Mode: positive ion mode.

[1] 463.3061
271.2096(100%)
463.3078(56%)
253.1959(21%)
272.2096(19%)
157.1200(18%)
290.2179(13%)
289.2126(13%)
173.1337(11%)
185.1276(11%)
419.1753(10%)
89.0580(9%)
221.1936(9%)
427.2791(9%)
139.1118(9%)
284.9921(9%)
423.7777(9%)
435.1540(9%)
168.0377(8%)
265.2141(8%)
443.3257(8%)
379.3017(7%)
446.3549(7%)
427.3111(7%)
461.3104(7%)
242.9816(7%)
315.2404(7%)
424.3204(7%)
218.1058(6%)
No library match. No formula scored well. Small ions: 139.1118 C9H15O+. Elutes at 5.3 min.

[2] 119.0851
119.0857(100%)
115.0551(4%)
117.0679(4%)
Ion formula probably C9H11+. Elutes at 5.2 min.

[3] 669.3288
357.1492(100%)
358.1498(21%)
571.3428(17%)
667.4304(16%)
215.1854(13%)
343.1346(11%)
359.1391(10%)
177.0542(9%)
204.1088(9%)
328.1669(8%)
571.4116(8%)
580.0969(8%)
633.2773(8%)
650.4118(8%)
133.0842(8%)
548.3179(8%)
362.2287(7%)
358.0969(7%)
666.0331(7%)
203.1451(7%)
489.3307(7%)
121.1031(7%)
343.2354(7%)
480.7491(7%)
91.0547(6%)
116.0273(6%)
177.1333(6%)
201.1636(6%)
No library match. No formula scored well. Small ions: 91.0547 C7H7+. Elutes at 5.2 min.

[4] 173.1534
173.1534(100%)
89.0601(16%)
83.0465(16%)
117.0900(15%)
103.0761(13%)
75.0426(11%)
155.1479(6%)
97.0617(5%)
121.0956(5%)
[M+H]+ of C10H20O2; best candidate, uncertain: Capric acid, CCCCCCCCCC(=O)O. This scan alone may not settle the call. (p = 0.57). Elutes at 5.5 min.
Peak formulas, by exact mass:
  103.0761: C5H11O2+ (loss of C5H10)
  117.0900: C6H13O2+ (loss of C4H8)
  173.1534: precursor
Possible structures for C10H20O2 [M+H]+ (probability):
  Capric acid, CCCCCCCCCC(=O)O (0.57)
  Hexyl butyrate, CCCCCCOC(=O)CCC (0.10)
  Hexyl isobutyrate, CCCCCCOC(=O)C(C)C (0.05)
  none of these (0.28)

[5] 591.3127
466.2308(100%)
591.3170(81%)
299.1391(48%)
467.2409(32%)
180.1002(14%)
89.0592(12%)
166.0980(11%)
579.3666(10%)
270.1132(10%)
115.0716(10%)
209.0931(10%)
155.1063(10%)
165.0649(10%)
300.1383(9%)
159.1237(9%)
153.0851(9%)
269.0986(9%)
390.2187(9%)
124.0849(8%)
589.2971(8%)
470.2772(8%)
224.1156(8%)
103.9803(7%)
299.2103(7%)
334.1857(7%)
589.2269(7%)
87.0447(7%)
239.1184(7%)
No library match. No formula scored well. Small ions: 89.0592 C4H9O2+, 87.0447 C4H7O2+. Elutes at 4.3 min.

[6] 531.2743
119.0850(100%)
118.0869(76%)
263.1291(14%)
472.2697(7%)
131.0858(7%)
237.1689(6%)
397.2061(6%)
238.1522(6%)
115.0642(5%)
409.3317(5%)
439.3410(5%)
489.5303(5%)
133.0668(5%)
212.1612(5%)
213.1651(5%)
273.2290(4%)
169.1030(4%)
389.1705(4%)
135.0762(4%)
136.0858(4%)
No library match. No formula scored well. Small ions: 131.0858 C10H11+, 119.0850 C9H11+, 118.0869 C5H12NO2+. Elutes at 5.2 min.

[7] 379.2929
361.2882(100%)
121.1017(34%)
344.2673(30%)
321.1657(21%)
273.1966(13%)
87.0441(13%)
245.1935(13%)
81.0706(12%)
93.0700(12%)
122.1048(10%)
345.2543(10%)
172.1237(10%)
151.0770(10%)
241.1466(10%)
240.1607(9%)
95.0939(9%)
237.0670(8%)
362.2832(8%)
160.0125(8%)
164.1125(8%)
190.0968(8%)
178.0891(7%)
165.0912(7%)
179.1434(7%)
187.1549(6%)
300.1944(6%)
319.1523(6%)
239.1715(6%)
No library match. No formula scored well. Small ions: 121.1017 C9H13+, 93.0700 C7H9+, 87.0441 C4H7O2+, 81.0706 C6H9+. Elutes at 4.6 min.

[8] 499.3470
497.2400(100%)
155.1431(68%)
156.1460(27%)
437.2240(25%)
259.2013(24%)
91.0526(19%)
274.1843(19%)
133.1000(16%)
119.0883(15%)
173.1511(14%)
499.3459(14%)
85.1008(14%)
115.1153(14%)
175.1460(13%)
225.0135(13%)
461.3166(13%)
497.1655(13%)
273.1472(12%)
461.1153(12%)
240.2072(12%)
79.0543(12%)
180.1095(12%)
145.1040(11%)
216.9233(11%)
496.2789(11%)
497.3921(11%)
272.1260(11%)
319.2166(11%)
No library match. No formula scored well. Small ions: 155.1431 C10H19O+, 85.1008 C6H13+, 79.0543 C6H7+. Elutes at 5.5 min.

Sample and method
Organism or sample type: Homo sapiens
MS platform: maXis impact HD
Material: stool (fecal swab)
Extract: 90% ethanol-water
Method: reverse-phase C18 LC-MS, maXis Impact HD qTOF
Study: American Gut Phase 1 - Metabolomics
